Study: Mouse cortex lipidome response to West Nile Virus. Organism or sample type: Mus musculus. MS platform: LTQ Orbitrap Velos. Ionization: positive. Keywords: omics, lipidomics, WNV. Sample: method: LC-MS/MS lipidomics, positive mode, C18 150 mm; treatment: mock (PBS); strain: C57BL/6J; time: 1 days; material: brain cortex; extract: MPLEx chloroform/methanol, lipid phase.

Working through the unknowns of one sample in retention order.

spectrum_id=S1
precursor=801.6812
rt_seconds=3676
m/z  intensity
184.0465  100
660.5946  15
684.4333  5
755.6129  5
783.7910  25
Tentative composition C46H94N2O6P+. This scan alone may not settle the call.

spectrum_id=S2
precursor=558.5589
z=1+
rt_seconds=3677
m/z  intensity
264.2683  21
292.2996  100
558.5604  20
C38H72NO+; most likely C38H75NO3 as [M+H-2H2O]+. No structure assigned.
Assigned peaks: 264.2683 = C18H34N+; 292.2996 = C20H38N+; 558.5604 = precursor

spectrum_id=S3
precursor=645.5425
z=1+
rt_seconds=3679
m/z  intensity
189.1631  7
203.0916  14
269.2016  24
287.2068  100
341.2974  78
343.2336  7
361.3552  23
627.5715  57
Tentative composition C41H73O5+. This scan alone may not settle the call. Some main peaks are unassigned, so the spectrum may be mixed.

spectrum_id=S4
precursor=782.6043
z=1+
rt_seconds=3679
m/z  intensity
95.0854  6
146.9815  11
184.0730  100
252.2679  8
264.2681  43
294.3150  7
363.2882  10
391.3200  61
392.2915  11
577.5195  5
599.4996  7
Tentative composition C45H85NO7P+.
Assigned peaks: 95.0854 = C7H11+; 184.0730 = C5H15NO4P+; 252.2679 = C17H34N+; 264.2681 = C18H34N+; 294.3150 = C20H40N+; 363.2882 = C23H39O3+; 391.3200 = C25H43O3+; 392.2915 = C20H43NO4P+; 577.5195 = C37H69O4+

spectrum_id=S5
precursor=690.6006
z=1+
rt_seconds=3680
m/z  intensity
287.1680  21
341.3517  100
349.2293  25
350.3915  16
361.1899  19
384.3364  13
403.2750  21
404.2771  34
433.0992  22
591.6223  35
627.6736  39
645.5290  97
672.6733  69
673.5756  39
Tentative composition C43H80NO5+.

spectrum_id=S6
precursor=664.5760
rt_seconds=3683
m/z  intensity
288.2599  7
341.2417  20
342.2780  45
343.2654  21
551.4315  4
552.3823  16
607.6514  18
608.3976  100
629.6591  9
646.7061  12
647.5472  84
The ion is C41H76NO5+. The selected precursor is its M+2 isotope peak.

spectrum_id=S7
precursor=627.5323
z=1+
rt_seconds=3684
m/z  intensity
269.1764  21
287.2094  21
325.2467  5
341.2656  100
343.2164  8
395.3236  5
The ion is C41H71O4+. This scan alone may not settle the call.

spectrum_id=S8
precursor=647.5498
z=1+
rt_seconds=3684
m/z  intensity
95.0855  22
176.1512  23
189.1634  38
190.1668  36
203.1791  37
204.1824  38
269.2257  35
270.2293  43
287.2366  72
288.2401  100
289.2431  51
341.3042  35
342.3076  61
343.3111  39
By mass alone: 95.0855 C7H11+.

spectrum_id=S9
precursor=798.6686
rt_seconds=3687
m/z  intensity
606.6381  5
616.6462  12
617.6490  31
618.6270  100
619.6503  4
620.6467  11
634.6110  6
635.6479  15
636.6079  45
Tentative composition C47H90NO8+. The selected precursor is its M+2 isotope peak.

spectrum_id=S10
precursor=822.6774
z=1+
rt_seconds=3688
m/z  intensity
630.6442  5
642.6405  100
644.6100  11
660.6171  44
A weak lead: HexCer 43:3;O2, C49H91NO8, [M+H]+. This scan alone may not settle the call.
Assigned peaks: 642.6405 = C40H84NO4+ (loss of C9H8O4); 660.6171 = C47H80O+•

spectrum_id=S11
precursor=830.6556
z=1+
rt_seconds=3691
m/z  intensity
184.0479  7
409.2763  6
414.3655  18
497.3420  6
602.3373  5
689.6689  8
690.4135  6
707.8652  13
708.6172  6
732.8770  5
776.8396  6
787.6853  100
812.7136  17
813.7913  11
Tentative composition C47H93NO8P+. This scan alone may not settle the call.

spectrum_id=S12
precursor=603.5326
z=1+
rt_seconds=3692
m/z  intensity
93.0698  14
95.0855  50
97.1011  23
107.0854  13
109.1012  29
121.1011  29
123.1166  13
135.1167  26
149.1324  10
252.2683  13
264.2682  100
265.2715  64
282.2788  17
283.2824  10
Tentative composition C39H71O4+. This scan alone may not settle the call.
Assigned peaks: 93.0698 = C7H9+; 95.0855 = C7H11+; 97.1011 = C7H13+; 107.0854 = C8H11+; 109.1012 = C8H13+; 121.1011 = C9H13+; 123.1166 = C9H15+; 135.1167 = C10H15+; 149.1324 = C11H17+

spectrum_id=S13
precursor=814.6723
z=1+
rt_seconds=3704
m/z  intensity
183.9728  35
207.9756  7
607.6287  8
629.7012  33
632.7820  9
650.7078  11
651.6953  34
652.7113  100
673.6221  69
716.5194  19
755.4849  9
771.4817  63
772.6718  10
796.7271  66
Tentative composition C47H92NO9+. Another ion of the same compound would help confirm this.

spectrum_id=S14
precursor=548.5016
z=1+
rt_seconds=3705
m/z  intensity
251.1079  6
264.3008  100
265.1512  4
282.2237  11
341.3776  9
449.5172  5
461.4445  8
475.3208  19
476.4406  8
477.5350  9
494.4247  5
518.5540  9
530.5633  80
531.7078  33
Tentative composition C35H66NO3+. This scan alone may not settle the call. Some main peaks are unassigned, so the spectrum may be mixed.

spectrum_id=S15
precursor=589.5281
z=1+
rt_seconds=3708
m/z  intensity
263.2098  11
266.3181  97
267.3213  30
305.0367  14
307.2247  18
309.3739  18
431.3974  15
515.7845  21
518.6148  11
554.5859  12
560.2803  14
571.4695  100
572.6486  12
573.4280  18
Tentative composition C37H69N2O3+. Another ion of the same compound would help confirm this.

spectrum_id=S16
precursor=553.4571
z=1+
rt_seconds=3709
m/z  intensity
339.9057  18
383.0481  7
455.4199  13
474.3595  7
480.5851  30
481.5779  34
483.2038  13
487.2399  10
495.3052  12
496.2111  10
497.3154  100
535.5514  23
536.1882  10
Tentative composition C35H62NaO3+. Another ion of the same compound would help confirm this.

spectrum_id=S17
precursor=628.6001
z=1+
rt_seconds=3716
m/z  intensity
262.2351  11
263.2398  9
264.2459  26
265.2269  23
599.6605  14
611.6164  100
The ion is C42H78NO2+. This scan alone may not settle the call. Some main peaks are unassigned, so the spectrum may be mixed.

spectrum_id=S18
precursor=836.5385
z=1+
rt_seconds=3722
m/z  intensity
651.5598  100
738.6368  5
The ion is C46H79NO10P+. Class: Glycerophospholipids. This scan alone may not settle the call.

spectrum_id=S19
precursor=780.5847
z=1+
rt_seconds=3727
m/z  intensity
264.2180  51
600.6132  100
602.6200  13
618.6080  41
Tentative composition C45H83NO7P+. This scan alone may not settle the call.

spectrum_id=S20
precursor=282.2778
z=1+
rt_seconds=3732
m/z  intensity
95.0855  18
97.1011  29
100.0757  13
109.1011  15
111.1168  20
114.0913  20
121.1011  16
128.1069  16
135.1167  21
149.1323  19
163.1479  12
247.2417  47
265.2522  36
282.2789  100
A weak lead: FA 18:1 amide, C18H35NO, [M+H]+.
Assigned peaks: 95.0855 = C7H11+ (loss of C11H25NO); 97.1011 = C7H13+ (loss of C11H23NO); 100.0757 = C5H10NO+ (loss of C13H26); 109.1011 = C8H13+ (loss of C10H23NO); 111.1168 = C8H15+ (loss of C10H21NO); 114.0913 = C6H12NO+ (loss of C12H24); 121.1011 = C9H13+ (loss of C9H23NO); 128.1069 = C7H14NO+ (loss of C11H22); 135.1167 = C10H15+ (loss of C8H21NO); 149.1323 = C11H17+ (loss of C7H19NO); 247.2417 = C18H31+ (loss of H2O + NH3); 265.2522 = C18H33O+ (loss of NH3); 282.2789 = precursor

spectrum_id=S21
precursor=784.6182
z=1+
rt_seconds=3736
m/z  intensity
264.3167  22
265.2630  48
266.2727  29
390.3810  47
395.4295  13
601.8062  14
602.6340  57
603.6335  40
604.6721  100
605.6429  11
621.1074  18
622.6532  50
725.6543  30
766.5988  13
A weak lead: PE 40:1, C45H88NO8P, [M+H-H2O]+.

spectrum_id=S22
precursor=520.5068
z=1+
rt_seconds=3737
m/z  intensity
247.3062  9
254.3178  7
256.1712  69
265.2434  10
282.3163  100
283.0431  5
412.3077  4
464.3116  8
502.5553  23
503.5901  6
Tentative composition C34H66NO2+.
Assigned peaks: 282.3163 = C19H40N+

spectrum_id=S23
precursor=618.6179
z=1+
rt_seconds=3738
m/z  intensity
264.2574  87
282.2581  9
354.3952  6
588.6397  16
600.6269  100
The ion is C41H80NO2+. This scan alone may not settle the call. Some main peaks are unassigned, so the spectrum may be mixed.

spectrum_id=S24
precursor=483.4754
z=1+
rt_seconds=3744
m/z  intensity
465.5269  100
Tentative composition C31H63O3+. This scan alone may not settle the call. Some main peaks are unassigned, so the spectrum may be mixed.

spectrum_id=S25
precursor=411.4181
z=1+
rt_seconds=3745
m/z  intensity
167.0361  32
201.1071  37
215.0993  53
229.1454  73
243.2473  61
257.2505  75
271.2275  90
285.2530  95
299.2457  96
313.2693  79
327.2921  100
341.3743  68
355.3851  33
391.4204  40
Tentative composition C27H55O2+. This scan alone may not settle the call. Some main peaks are unassigned, so the spectrum may be mixed.

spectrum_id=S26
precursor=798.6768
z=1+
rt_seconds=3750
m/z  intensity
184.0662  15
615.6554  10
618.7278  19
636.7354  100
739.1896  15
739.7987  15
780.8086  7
The ion is C47H92NO8+. This scan alone may not settle the call. Some main peaks are unassigned, so the spectrum may be mixed.

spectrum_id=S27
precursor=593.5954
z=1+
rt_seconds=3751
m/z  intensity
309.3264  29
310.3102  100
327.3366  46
[M+H]+ of C38H76N2O2; probably CCCCCCCCCCCCCCCCCC(=O)NCCNC(=O)CCCCCCCCCCCCCCCCC or a near isomer. Class: Fatty Acyls.
Possible structures for C38H76N2O2 [M+H]+ (probability): CCCCCCCCCCCCCCCCCC(=O)NCCNC(=O)CCCCCCCCCCCCCCCCC 75%; something else 25%
Assigned peaks: 309.3264 = C20H41N2+; 310.3102 = C20H40NO+; 327.3366 = C20H43N2O+

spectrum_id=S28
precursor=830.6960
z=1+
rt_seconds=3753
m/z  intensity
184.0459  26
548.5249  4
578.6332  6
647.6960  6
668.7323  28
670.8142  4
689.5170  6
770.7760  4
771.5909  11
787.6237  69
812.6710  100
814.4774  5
Tentative composition C48H97NO7P+. This scan alone may not settle the call.

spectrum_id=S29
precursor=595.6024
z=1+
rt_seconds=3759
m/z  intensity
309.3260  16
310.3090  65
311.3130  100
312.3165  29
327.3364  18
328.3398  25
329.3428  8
Tentative composition C38H77N2O2+. The selected precursor is its M+2 isotope peak.
